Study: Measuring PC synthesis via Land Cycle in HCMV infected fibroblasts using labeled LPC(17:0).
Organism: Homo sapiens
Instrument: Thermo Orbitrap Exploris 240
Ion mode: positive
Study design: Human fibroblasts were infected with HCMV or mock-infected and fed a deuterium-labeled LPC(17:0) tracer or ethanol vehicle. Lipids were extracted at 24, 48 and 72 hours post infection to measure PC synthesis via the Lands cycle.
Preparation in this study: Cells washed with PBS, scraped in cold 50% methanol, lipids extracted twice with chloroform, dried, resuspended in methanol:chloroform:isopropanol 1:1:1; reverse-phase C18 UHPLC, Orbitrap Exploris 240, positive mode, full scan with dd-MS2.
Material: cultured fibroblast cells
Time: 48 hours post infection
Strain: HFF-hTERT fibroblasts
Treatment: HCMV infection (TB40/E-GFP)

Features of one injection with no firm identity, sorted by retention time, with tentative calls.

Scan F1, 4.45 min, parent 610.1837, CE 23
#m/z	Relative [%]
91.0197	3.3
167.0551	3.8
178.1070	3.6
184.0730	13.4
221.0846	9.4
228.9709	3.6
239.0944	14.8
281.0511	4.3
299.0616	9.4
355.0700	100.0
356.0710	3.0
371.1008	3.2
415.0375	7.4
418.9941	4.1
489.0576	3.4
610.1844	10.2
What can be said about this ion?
Reads as siloxane background ion.

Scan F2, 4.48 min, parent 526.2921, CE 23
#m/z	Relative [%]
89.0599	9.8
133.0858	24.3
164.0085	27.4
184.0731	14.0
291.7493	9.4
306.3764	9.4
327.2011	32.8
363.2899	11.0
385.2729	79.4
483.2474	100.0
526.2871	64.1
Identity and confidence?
Best ion formula, uncertain: C25H46NNaO7P+. Class: Glycerophospholipids. The spectrum may be mixed.
Assigned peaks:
- m/z 526.2871 C25H46NNaO7P+ precursor
- m/z 483.2474 C23H41NaO7P+
- m/z 363.2899 C23H39O3+
- m/z 164.0085 C2H8NNaO4P+

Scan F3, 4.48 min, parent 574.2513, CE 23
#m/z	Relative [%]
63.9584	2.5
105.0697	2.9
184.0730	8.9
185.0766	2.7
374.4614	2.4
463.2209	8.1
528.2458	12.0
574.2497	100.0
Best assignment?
Precursor loses CH2O2 to 528.2458. Formula candidates: C30H37N3NaO7+ 0.50. If right, neutral C30H37N3O7, [M+Na]+. Assuming C30H37N3NaO7+: fragment formulas: 528.2458 C29H35N3NaO5+, 463.2209 C25H32N2NaO5+, 184.0730 C10H11NNaO+, 105.0697 C8H9+. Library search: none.
